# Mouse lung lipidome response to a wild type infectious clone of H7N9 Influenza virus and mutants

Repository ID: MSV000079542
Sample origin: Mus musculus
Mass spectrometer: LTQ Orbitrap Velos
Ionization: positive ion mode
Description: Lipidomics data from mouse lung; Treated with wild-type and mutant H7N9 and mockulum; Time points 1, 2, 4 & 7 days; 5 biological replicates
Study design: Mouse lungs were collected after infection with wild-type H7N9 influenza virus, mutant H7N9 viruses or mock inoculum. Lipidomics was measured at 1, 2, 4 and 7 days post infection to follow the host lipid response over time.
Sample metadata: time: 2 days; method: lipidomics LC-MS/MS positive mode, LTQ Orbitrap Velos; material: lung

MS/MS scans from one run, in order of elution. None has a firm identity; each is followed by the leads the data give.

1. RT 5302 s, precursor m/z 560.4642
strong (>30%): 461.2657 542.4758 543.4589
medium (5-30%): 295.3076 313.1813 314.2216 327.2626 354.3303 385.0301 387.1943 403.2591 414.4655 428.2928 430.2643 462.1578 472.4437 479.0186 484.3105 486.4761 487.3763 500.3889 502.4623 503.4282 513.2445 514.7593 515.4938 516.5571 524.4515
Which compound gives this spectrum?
Best ion formula, uncertain: C35H62NO4+. A better scan would help confirm this. Some main peaks are unassigned, so the spectrum may be mixed.

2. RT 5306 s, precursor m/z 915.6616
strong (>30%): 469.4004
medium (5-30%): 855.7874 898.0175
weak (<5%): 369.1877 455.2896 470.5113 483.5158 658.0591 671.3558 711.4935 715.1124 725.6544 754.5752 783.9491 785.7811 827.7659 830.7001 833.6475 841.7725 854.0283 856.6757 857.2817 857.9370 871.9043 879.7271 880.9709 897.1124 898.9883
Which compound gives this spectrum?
Best ion formula, uncertain: C56H92NaO8+.

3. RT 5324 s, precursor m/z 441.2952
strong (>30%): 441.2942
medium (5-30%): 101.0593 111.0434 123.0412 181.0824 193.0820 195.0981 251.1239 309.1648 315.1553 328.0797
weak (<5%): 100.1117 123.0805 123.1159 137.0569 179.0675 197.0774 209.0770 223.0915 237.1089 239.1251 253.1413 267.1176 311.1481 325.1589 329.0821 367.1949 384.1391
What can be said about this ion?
Best ion formula, uncertain: C26H42NaO4+. Class: Benzene and substituted derivatives.
Peak assignments: 441.2942 precursor | 315.1553 C17H24NaO4+ | 253.1413 C14H21O4+ | 251.1239 C12H20NaO4+ | 239.1251 C11H20NaO4+ | 237.1089 C11H18NaO4+ | 209.0770 C9H14NaO4+ | 197.0774 C8H14NaO4+ | 195.0981 C9H16NaO3+ | 193.0820 C9H14NaO3+ | 181.0824 C8H14NaO3+ | 179.0675 C8H12NaO3+ | 137.0569 C6H10NaO2+ | 123.1159 C9H15+ | 123.0805 C8H11O+ | 123.0412 C5H8NaO2+ | 111.0434 C6H7O2+ | 101.0593 C5H9O2+
Candidates for C26H42O4 [M+Na]+, with the chance of each: Diisononyl phthalate, CC(C)CCCCCCOC(=O)c1ccccc1C(=O)OCCCCCCC(C)C (0.28) | not listed (0.72)

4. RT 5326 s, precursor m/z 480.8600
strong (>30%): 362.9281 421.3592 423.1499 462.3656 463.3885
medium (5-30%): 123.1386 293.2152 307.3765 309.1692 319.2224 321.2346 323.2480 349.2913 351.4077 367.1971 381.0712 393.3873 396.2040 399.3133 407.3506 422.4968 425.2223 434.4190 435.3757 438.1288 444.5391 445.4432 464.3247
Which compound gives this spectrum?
Likely inorganic or metal-containing ion. A better scan would help confirm this.

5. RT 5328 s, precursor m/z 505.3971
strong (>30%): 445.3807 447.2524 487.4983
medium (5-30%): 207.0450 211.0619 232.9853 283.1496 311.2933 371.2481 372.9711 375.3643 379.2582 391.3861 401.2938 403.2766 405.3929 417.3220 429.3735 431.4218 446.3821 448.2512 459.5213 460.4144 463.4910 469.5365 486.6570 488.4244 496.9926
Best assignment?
Best ion formula, uncertain: C30H53N2O4+. A better scan would help confirm this. Some main peaks are unassigned, so the spectrum may be mixed.

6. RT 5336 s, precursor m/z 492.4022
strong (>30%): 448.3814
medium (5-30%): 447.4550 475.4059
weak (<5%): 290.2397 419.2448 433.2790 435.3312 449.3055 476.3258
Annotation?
Best ion formula, uncertain: C30H54NO4+. A better scan would help confirm this.

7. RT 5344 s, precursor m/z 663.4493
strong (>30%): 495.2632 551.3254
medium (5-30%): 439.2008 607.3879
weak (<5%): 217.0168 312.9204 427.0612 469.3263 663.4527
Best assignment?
[M+H]+ of C42H63O4P, probably Tris(2,4-di-tert-butylphenyl)phosphate, CC(C)(C)c1ccc(OP(=O)(Oc2ccc(C(C)(C)C)cc2C(C)(C)C)Oc2ccc(C(C)(C)C)cc2C(C)(C)C)c(C(C)(C)C)c1. Class: Organic phosphoric acids and derivatives.
Peak assignments: 663.4527 precursor | 607.3879 C38H56O4P+ | 551.3254 C34H48O4P+ | 495.2632 C30H40O4P+ | 439.2008 C26H32O4P+
Candidates for C42H63O4P [M+H]+, with the chance of each: Tris(2,4-di-tert-butylphenyl)phosphate, CC(C)(C)c1ccc(OP(=O)(Oc2ccc(C(C)(C)C)cc2C(C)(C)C)Oc2ccc(C(C)(C)C)cc2C(C)(C)C)c(C(C)(C)C)c1 (0.80) | tris(3,5-ditert-butylphenyl) phosphate, CC(C)(C)c1cc(OP(=O)(Oc2cc(C(C)(C)C)cc(C(C)(C)C)c2)Oc2cc(C(C)(C)C)cc(C(C)(C)C)c2)cc(C(C)(C)C)c1 (0.04) | not listed (0.16)

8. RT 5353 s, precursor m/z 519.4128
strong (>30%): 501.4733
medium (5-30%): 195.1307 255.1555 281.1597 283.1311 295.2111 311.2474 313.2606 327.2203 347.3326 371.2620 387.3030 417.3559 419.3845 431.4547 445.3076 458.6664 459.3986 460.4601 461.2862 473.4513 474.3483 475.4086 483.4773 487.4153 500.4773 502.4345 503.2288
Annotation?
Best ion formula, uncertain: C31H55N2O4+. A better scan would help confirm this. Some main peaks are unassigned, so the spectrum may be mixed.

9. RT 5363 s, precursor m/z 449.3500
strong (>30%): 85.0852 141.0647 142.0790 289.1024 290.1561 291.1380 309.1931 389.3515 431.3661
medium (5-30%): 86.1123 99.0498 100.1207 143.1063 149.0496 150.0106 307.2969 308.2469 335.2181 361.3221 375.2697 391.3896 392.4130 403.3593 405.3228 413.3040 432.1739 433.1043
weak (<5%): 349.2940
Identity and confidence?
Small ions: 143.1063 C8H15O2+, 141.0647 C6H9N2O2+.

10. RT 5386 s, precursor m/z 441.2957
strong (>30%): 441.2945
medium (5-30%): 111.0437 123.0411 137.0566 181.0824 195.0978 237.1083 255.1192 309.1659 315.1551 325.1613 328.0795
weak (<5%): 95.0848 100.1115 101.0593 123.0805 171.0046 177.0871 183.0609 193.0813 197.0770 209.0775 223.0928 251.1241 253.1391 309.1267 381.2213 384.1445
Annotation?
Best ion formula, uncertain: C26H42NaO4+. A better scan would help confirm this.
Peak assignments: 441.2945 precursor | 315.1551 C17H24NaO4+ | 253.1391 C12H22NaO4+ | 251.1241 C12H20NaO4+ | 237.1083 C11H18NaO4+ | 223.0928 C10H16NaO4+ | 209.0775 C9H14NaO4+ | 197.0770 C8H14NaO4+ | 195.0978 C9H16NaO3+ | 183.0609 C7H12NaO4+ | 181.0824 C8H14NaO3+ | 177.0871 C9H14NaO2+ | 137.0566 C6H10NaO2+ | 123.0805 C8H11O+ | 123.0411 C5H8NaO2+ | 111.0437 C6H7O2+ | 101.0593 C5H9O2+ | 95.0848 C7H11+
Candidates for C26H42O4 [M+Na]+, with the chance of each: Diisononyl phthalate, CC(C)CCCCCCOC(=O)c1ccccc1C(=O)OCCCCCCC(C)C (0.20) | Bis(3,5,5-trimethylhexyl) phthalate, CC(CCOC(=O)c1ccccc1C(=O)OCCC(C)CC(C)(C)C)CC(C)(C)C (0.04) | bis(2-ethylheptyl) benzene-1,2-dicarboxylate, CCCCCC(CC)COC(=O)c1ccccc1C(=O)OCC(CC)CCCCC (0.03) | not listed (0.73)

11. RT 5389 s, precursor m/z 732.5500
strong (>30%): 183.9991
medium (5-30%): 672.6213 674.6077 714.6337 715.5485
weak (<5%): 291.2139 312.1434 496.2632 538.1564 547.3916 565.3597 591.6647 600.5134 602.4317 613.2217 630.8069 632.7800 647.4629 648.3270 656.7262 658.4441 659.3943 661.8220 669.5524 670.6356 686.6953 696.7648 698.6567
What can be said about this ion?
Best ion formula, uncertain: C40H79NO8P+. Class: Glycerophospholipids.
Peak assignments: 183.9991 C3H7NO6P+

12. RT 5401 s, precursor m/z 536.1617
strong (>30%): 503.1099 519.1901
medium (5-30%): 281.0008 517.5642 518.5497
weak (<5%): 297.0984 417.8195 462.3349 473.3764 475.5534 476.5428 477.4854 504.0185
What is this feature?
Likely siloxane background ion. A better scan would help confirm this.
